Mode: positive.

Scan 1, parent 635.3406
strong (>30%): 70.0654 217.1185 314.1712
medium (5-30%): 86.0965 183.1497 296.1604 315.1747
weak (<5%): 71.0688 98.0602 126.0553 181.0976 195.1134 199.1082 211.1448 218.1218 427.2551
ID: Likely formula C30H46N6O9 ([M+H]+, ion C30H47N6O9+). Observed at 3.8 min.
Ranked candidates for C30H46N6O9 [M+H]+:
- CC(C)CC(NC(=O)C1CCCN1C(=O)C1CCC(=O)N1)C(=O)N1CCCC1C(=O)N1CCCC1C(=O)NC(C(=O)O)C(C)O (in silico) 0.12
- other 0.88

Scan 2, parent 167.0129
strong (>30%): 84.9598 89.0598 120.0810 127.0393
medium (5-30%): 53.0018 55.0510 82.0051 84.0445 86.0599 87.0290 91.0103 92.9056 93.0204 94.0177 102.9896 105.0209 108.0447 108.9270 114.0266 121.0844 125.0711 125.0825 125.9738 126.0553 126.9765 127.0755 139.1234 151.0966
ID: Not annotated. Observed at 3.8 min.

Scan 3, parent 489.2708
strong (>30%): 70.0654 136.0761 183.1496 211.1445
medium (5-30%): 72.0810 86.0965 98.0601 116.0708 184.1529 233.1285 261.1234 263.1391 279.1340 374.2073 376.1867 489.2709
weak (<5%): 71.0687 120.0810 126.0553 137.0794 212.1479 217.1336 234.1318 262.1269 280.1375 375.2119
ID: Peaks explained: 233.1285 C13H17N2O2+, 211.1445 C11H19N2O2+, 183.1496 C10H19N2O+, 136.0761 C8H10NO+, 116.0708 C5H10NO2+, 70.0654 C4H8N+. [M+H]+ of C25H36N4O6; a weak lead is CC(C)CC(N)C(=O)N1CCCC1C(=O)NC(Cc1ccc(O)cc1)C(=O)N1CCCC1C(=O)O or something close to it. Class: Polypeptides. Observed at 3.9 min.
Ranked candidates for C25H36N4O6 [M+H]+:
- CC(C)CC(N)C(=O)N1CCCC1C(=O)NC(Cc1ccc(O)cc1)C(=O)N1CCCC1C(=O)O 0.67
- CCC(C)C(N)C(=O)N1CCCC1C(=O)NC(Cc1ccc(O)cc1)C(=O)N1CCCC1C(=O)O (in silico) 0.04
- other 0.29

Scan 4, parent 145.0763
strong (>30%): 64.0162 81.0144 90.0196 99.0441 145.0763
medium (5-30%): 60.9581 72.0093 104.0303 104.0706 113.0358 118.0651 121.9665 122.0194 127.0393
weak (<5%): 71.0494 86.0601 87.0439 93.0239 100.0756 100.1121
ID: Ion formula probably C9H9N2+. The call may need more than this one scan. Much of the strong signal is not assigned to this ion. Observed at 3.9 min.

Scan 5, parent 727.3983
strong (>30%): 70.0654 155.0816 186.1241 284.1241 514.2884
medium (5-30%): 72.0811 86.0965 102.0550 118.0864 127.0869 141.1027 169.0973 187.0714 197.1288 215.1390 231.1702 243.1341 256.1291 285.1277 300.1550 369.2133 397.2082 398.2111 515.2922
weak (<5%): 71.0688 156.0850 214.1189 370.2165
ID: Peaks explained: 284.1241 C12H18N3O5+, 70.0654 C4H8N+. Ion formula probably C32H55N8O11+. Observed at 3.9 min.

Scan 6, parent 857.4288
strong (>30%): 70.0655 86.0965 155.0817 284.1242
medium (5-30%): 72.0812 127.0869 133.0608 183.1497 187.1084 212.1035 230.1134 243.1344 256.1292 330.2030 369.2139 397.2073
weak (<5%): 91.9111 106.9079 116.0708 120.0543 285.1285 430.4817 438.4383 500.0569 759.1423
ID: Fragments with one fitting formula: 155.0817 C7H11N2O2+, 127.0869 C6H11N2O+, 86.0965 C5H12N+, 72.0812 C4H10N+, 70.0655 C4H8N+. Observed at 3.9 min.

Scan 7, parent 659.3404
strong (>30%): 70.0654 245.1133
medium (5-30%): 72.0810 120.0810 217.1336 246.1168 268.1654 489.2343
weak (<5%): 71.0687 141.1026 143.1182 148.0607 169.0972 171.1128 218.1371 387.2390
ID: Fragment formulas: 245.1133 C10H17N2O5+, 70.0654 C4H8N+. [M+H]+ of C32H46N6O9; probably CC(NC(=O)C(N)C(C)C)C(=O)N1CCCC1C(=O)NC(Cc1ccccc1)C(=O)N1CCCC1C(=O)NC(CCC(=O)O)C(=O)O or a near isomer. Class: Carboxylic acids and derivatives. Observed at 3.9 min.
Ranked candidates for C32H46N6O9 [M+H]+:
- CC(NC(=O)C(N)C(C)C)C(=O)N1CCCC1C(=O)NC(Cc1ccccc1)C(=O)N1CCCC1C(=O)NC(CCC(=O)O)C(=O)O 0.74
- other 0.26

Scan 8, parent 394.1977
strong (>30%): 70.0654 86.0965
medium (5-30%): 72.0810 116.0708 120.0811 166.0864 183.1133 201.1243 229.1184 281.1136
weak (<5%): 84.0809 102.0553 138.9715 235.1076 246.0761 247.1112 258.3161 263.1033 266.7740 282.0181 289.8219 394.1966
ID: Assigned ions: 229.1184 C10H17N2O4+, 86.0965 C5H12N+, 70.0654 C4H8N+. Likely formula C19H27N3O6 ([M+H]+, ion C19H28N3O6+). Observed at 4.0 min.
Ranked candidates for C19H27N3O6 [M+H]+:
- Ile-Asp-Phe, CCC(C)C(N)C(=O)NC(CC(=O)O)C(=O)NC(Cc1ccccc1)C(=O)O 0.30
- Leu-Asp-Phe, CC(C)CC(N)C(=O)NC(CC(=O)O)C(=O)NC(Cc1ccccc1)C(=O)O 0.12
- other 0.58

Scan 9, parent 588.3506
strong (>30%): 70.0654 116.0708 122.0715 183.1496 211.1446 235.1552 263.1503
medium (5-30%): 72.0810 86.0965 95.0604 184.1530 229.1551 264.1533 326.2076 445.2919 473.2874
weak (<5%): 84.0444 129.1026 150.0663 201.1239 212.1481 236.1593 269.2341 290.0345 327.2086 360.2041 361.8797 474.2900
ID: Likely formula C29H45N7O6 ([M+H]+, ion C29H46N7O6+). Observed at 4.0 min.

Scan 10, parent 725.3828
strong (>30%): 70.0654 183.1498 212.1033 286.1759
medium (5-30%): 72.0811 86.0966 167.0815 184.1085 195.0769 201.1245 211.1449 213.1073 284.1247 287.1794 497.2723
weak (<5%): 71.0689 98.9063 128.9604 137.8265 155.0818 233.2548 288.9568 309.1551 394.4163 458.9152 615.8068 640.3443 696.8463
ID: Ion formula probably C32H53N8O11+. Observed at 4.0 min.

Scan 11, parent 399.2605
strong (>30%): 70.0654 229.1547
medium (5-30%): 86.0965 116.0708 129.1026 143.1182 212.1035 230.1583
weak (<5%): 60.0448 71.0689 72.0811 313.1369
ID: [M+H]+ of C19H34N4O5; a weak lead is CCC(C)C(NC(=O)C1CCCN1C(=O)C(NC(=O)C(C)N)C(C)C)C(=O)O or something close to it. Observed at 4.0 min.
Ranked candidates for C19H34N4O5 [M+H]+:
- CCC(C)C(NC(=O)C1CCCN1C(=O)C(NC(=O)C(C)N)C(C)C)C(=O)O 0.19
- CC(C)CC(NC(=O)C1CCCN1C(=O)C(NC(=O)C(C)N)C(C)C)C(=O)O (in silico) 0.03
- other 0.78

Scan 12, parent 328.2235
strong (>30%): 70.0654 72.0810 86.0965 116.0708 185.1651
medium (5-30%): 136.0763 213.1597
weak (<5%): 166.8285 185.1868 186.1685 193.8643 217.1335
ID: Main product ions: 116.0708 C5H10NO2+, 86.0965 C5H12N+. [M+H]+ of C16H29N3O4; a weak lead is Leu-Val-Pro, CC(C)CC(N)C(=O)NC(C(=O)N1CCCC1C(=O)O)C(C)C or something close to it. Class: Carboxylic acids and derivatives. Observed at 4.1 min.
Ranked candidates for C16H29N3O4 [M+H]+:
- Ile-Val-Pro, CCC(C)C(N)C(=O)NC(C(=O)N1CCCC1C(=O)O)C(C)C 0.10
- Val-Ile-Pro, CCC(C)C(NC(=O)C(N)C(C)C)C(=O)N1CCCC1C(=O)O 0.08
- Leu-Val-Pro, CC(C)CC(N)C(=O)NC(C(=O)N1CCCC1C(=O)O)C(C)C 0.06
- Val-Leu-Pro, CC(C)CC(NC(=O)C(N)C(C)C)C(=O)N1CCCC1C(=O)O 0.04
- other 0.72

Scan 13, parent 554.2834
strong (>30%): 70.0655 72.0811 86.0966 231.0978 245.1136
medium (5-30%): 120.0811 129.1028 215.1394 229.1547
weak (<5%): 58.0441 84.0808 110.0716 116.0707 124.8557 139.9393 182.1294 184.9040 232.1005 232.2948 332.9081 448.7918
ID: Fragments with one fitting formula: 129.1028 C6H13N2O+, 120.0811 C8H10N+, 86.0966 C5H12N+, 72.0811 C4H10N+, 70.0655 C4H8N+. Observed at 4.1 min.

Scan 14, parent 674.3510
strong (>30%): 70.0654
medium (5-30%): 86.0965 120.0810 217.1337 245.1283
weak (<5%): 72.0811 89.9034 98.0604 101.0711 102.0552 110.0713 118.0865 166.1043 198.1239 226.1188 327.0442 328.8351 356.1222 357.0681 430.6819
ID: Fragments: 217.1337 C13H17N2O+, 120.0810 C8H10N+, 70.0654 C4H8N+. [M+H]+ of C32H47N7O9; a weak lead is CC(C)C(NC(=O)C(CO)NC(=O)C(CCC(N)=O)NC(=O)C1CCCN1C(=O)C1CCCN1C(=O)C(N)Cc1ccccc1)C(=O)O or something close to it. Class: Polypeptides. Observed at 4.1 min.
Ranked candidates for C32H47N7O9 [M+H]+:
- CC(C)C(NC(=O)C(CO)NC(=O)C(CCC(N)=O)NC(=O)C1CCCN1C(=O)C1CCCN1C(=O)C(N)Cc1ccccc1)C(=O)O 0.69
- other 0.31

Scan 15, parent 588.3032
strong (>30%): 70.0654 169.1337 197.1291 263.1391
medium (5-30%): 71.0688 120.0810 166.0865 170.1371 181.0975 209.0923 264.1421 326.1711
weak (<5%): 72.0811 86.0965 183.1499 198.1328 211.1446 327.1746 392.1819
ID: [M+H]+ of C29H41N5O8; a weak lead is CC(C)C(NC(=O)C1CCCN1)C(=O)NC(CCC(=O)O)C(=O)N1CCCC1C(=O)NC(Cc1ccccc1)C(=O)O or something close to it. Observed at 4.1 min.
Ranked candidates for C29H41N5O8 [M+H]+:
- CC(C)C(NC(=O)C1CCCN1)C(=O)NC(CCC(=O)O)C(=O)N1CCCC1C(=O)NC(Cc1ccccc1)C(=O)O 0.39
- CC(C)C(N)C(=O)N1CCCC1C(=O)NC(CCC(=O)O)C(=O)N1CCCC1C(=O)NC(Cc1ccccc1)C(=O)O (in silico) 0.06
- other 0.55

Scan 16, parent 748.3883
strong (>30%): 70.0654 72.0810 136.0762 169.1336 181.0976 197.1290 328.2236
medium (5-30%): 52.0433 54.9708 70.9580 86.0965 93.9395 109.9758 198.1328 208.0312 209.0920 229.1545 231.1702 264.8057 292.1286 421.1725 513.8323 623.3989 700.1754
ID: [M+H]+ of C35H53N7O11; a weak lead is CC(C)CC(NC(=O)C(NC(=O)C1CCCN1C(=O)C(CCC(=O)O)NC(=O)C(CCC(N)=O)NC(=O)C(N)Cc1ccc(O)cc1)C(C)C)C(=O)O or something close to it. Class: Carboxylic acids and derivatives. Observed at 4.1 min.
Ranked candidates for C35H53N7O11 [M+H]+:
- CC(C)CC(NC(=O)C(NC(=O)C1CCCN1C(=O)C(CCC(=O)O)NC(=O)C(CCC(N)=O)NC(=O)C(N)Cc1ccc(O)cc1)C(C)C)C(=O)O 0.52
- other 0.48

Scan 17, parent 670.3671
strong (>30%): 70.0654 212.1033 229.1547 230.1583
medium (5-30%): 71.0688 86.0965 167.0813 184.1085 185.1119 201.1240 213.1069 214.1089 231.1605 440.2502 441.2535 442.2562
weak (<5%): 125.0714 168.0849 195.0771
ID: Fragments with one fitting formula: 86.0965 C5H12N+, 70.0654 C4H8N+. Observed at 4.1 min.

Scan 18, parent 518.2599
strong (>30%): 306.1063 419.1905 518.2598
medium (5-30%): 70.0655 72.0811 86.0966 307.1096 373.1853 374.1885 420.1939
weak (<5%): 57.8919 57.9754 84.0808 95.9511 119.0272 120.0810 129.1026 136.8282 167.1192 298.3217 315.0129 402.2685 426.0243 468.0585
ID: Likely formula C23H37N5O7 ([M+Na]+, ion C23H37N5NaO7+). This ion alone may not settle the call. Observed at 4.1 min.

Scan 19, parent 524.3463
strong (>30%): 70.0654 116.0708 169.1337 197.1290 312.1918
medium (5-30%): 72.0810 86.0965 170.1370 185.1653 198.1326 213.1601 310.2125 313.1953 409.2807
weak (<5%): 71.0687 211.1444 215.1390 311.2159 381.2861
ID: [M+H]+ of C26H45N5O6; a weak lead is CC(C)CC(NC(=O)C(N)C(C)C)C(=O)N1CCCC1C(=O)NC(C(=O)N1CCCC1C(=O)O)C(C)C or something close to it. Class: Polypeptides. Observed at 4.2 min.
Ranked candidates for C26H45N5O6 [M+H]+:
- CC(C)CC(NC(=O)C(N)C(C)C)C(=O)N1CCCC1C(=O)NC(C(=O)N1CCCC1C(=O)O)C(C)C 0.61
- CCC(C)C(NC(=O)C(N)C(C)C)C(=O)N1CCCC1C(=O)NC(C(=O)N1CCCC1C(=O)O)C(C)C (in silico) 0.03
- other 0.36

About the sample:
Species: Staphylococcus aureus
Mass spectrometer: Q Exactive
Preparation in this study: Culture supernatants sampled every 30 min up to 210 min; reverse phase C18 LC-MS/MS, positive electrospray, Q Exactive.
Sample: material: culture supernatant; medium: RPMI + 10% LB; time: 150 min; method: C18 reverse phase, positive mode, Q Exactive
Project: U01 ReDU-MS2 Staphylococcus Aureus USA300 Orbitrap Tandem MS
